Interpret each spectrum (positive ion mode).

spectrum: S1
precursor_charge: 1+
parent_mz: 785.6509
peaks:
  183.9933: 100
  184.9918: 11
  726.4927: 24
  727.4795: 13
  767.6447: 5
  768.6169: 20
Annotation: Best ion formula, uncertain: C45H90N2O6P+. A better scan would help confirm this. Eluted at 22.0 min.

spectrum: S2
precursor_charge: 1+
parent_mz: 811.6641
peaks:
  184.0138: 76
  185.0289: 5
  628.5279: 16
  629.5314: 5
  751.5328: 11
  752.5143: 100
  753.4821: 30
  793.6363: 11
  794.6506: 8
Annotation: Best ion formula, uncertain: C47H92N2O6P+. A better scan would help confirm this. Much of the strong signal is not assigned to this ion. Eluted at 22.1 min.

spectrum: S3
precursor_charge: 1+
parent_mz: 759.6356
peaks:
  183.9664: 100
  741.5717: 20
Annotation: Best ion formula, uncertain: C43H88N2O6P+. Eluted at 22.2 min.

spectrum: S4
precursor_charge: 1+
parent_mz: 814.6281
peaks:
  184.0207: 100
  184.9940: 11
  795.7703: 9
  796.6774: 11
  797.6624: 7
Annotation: Best ion formula, uncertain: C46H89NO8P+. A better scan would help confirm this. Eluted at 22.3 min.

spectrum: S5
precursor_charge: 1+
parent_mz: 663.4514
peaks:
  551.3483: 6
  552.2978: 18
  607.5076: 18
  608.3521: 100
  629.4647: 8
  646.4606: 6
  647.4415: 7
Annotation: The ion is C42H64O4P+. A better scan would help confirm this. Much of the strong signal is not assigned to this ion. Eluted at 22.4 min.

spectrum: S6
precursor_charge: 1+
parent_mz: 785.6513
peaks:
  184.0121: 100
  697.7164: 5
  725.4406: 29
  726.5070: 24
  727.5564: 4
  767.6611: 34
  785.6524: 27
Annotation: Best ion formula, uncertain: C45H90N2O6P+. (p = 0.72). Eluted at 22.5 min.

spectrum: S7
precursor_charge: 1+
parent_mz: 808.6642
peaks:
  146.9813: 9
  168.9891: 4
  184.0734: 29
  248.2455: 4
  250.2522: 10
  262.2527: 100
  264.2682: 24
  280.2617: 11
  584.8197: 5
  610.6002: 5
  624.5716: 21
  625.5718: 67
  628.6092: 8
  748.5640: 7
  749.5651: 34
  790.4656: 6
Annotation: Likely formula C48H89NO8 ([M+H]+, ion C48H90NO8+). A better scan would help confirm this. (p = 0.88). Eluted at 22.5 min.
Peak assignments: 184.0734 = C9H12O4+•; 250.2522 = C17H32N+; 262.2527 = C18H32N+; 264.2682 = C18H34N+

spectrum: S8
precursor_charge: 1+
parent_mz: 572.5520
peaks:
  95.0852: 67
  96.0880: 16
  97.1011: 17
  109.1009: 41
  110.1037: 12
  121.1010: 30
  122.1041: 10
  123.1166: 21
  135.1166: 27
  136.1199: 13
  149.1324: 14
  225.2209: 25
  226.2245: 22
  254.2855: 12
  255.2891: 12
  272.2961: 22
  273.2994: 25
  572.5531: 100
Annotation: Fragments with one fitting formula: 149.1324 C11H17+, 135.1166 C10H15+, 123.1166 C9H15+, 121.1010 C9H13+, 109.1009 C8H13+, 97.1011 C7H13+, 95.0852 C7H11+. No confident formula. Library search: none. Eluted at 22.6 min.

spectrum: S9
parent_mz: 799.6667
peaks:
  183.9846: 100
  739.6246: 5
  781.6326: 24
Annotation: Best ion formula, uncertain: C46H92N2O6P+. A better scan would help confirm this. Much of the strong signal is not assigned to this ion. Eluted at 22.7 min.

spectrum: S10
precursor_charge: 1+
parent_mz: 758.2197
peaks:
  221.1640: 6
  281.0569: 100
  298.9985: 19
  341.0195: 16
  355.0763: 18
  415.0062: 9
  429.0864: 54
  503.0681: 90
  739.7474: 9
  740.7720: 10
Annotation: Reads as siloxane background ion. A better scan would help confirm this. (p = 0.93). Eluted at 22.7 min.

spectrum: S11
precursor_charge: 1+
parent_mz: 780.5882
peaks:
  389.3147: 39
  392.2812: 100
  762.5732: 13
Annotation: Best ion formula, uncertain: C45H83NO7P+. A better scan would help confirm this. Eluted at 22.7 min.

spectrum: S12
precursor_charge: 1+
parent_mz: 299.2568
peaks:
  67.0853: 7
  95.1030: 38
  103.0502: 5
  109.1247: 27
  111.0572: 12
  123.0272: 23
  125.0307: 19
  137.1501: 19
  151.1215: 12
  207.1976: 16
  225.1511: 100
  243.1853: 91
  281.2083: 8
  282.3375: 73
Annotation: The ion is C18H35O3+. A better scan would help confirm this. Much of the strong signal is not assigned to this ion. Eluted at 22.8 min.

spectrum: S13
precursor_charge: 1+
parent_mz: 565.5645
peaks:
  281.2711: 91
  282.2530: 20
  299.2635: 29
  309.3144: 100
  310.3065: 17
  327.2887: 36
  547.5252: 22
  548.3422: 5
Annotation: [M+H]+ of C36H72N2O2; a weak lead is N-[2-(hexadecanoylamino)ethyl]octadecanamide, CCCCCCCCCCCCCCCCCC(=O)NCCNC(=O)CCCCCCCCCCCCCCC or something close to it. A better scan would help confirm this. (p = 0.69). Eluted at 22.9 min.
Candidates for C36H72N2O2 [M+H]+, with the chance of each: N-[2-(hexadecanoylamino)ethyl]octadecanamide, CCCCCCCCCCCCCCCCCC(=O)NCCNC(=O)CCCCCCCCCCCCCCC (69%); something else (31%)
Peak assignments: 309.3144 = C21H41O+

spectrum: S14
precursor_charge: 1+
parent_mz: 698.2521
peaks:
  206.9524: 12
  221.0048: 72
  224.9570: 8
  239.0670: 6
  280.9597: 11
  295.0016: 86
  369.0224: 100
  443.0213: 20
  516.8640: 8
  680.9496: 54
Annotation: Reads as siloxane background ion. A better scan would help confirm this. (p = 0.93). Eluted at 23.0 min.

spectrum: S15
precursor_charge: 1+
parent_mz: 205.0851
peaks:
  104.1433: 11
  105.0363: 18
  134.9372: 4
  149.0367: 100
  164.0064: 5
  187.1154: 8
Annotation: Best ion formula, uncertain: C12H13O3+. A better scan would help confirm this. Much of the strong signal is not assigned to this ion. Eluted at 23.0 min.

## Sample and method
Mass spectrometer: LTQ Velos ETD
Run type: pooled QC
Method: lipidomics LC-MS/MS positive mode
Title: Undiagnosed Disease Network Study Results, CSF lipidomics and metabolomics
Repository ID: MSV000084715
